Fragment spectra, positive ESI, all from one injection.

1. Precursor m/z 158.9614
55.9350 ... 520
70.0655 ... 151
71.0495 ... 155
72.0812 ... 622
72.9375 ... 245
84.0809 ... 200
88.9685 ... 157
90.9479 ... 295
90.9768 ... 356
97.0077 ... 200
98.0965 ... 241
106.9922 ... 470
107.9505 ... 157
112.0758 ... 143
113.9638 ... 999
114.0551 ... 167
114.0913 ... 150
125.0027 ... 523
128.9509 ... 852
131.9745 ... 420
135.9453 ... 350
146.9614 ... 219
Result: Reads as inorganic or metal-containing ion. (p = 0.80). Retention 167 s.

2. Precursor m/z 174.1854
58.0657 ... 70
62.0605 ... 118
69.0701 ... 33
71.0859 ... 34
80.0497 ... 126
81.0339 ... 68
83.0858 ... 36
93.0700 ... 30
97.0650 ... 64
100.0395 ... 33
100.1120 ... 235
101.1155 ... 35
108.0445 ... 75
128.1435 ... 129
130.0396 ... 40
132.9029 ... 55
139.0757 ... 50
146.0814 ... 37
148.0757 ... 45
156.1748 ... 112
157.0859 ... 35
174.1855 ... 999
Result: C10H24NO+; most likely C10H23NO as [M+H]+. No structure assigned. (p = 0.90). Retention 169 s.
Peak assignments: 58.0657 C3H8N+; 62.0605 C2H8NO+; 69.0701 C5H9+; 71.0859 C5H11+; 83.0858 C6H11+ (C4H13NO lost); 100.1120 C6H14N+ (C4H10O lost); 128.1435 C8H18N+ (C2H6O lost); 156.1748 C10H22N+ (H2O lost); 174.1855 C10H24NO+ precursor

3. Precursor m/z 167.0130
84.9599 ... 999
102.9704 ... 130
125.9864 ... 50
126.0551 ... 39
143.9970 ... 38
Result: Likely calcium adduct ion: CaC5H7N2O2+. (p = 0.65). Retention 169 s.

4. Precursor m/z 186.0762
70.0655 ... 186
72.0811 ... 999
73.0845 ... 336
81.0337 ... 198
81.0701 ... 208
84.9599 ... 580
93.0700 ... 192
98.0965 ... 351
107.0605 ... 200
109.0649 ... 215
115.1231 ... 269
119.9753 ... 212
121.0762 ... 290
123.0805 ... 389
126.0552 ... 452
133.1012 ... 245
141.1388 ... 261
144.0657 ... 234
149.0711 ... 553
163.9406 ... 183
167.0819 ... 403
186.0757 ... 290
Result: The ion is C8H12NO4+. Another ion of the same compound would help confirm this. Retention 173 s.

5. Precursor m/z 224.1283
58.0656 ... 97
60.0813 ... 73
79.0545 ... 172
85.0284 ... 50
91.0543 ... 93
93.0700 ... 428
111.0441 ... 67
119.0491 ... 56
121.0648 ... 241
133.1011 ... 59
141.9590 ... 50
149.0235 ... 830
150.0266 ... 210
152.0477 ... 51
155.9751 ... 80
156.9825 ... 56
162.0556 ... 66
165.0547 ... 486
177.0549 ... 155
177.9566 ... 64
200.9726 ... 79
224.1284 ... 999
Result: Tentative composition C12H18NO3+. (p = 0.55). Retention 175 s.
Peak assignments: 58.0656 C3H8N+; 60.0813 C3H10N+; 79.0545 C6H7+; 85.0284 C4H5O2+; 91.0543 C7H7+; 93.0700 C7H9+; 111.0441 C6H7O2+; 119.0491 C8H7O+; 121.0648 C8H9O+; 133.1011 C10H13+ (C2H5NO3 lost); 162.0556 C9H8NO2+ (C3H10O lost); 165.0547 C9H9O3+ (C3H9N lost); 224.1284 C12H18NO3+ precursor

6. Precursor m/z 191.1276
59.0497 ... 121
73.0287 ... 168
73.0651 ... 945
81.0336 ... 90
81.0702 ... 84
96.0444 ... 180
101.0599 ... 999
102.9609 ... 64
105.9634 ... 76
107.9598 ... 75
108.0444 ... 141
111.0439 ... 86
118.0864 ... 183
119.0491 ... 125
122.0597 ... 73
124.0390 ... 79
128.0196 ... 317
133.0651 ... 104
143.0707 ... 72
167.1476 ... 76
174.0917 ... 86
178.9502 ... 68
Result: C9H19O4+; most likely C9H18O4 as [M+H]+. No structure assigned. (p = 0.73). Retention 173 s.
Peak assignments: 59.0497 C3H7O+; 73.0287 C3H5O2+; 73.0651 C4H9O+; 81.0336 C5H5O+; 81.0702 C6H9+; 101.0599 C5H9O2+ (C4H10O2 lost); 111.0439 C6H7O2+ (C3H12O2 lost); 143.0707 C7H11O3+ (C2H8O lost)

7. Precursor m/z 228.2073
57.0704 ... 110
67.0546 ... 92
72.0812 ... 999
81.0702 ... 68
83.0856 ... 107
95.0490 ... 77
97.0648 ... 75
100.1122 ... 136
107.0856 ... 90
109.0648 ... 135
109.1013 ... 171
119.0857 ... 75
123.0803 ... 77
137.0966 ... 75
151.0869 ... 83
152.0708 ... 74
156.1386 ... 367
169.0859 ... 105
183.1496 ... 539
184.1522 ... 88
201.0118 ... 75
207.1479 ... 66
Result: The ion is C12H26N3O+. This scan alone may not settle the call. (p = 0.94). Retention 174 s.
Peak assignments: 57.0704 C4H9+; 67.0546 C5H7+; 72.0812 C4H10N+; 81.0702 C6H9+; 83.0856 C6H11+; 95.0490 C6H7O+; 97.0648 C6H9O+; 100.1122 C6H14N+; 107.0856 C8H11+; 109.0648 C7H9O+; 109.1013 C8H13+; 119.0857 C9H11+; 123.0803 C8H11O+; 156.1386 C9H18NO+ (C3H8N2 lost); 183.1496 C10H19N2O+ (C2H7N lost)

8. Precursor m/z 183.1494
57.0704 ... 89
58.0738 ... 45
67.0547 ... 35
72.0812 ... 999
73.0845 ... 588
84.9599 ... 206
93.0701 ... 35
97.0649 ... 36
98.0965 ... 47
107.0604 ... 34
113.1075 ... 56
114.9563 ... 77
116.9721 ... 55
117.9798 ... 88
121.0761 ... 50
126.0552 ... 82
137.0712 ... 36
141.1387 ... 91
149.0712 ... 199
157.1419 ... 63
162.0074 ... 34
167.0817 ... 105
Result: Tentative composition C10H19N2O+. Much of the strong signal is not assigned to this ion. Retention 172 s.

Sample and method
Organism: Homo sapiens
Instrument: Q Exactive
Material: human milk
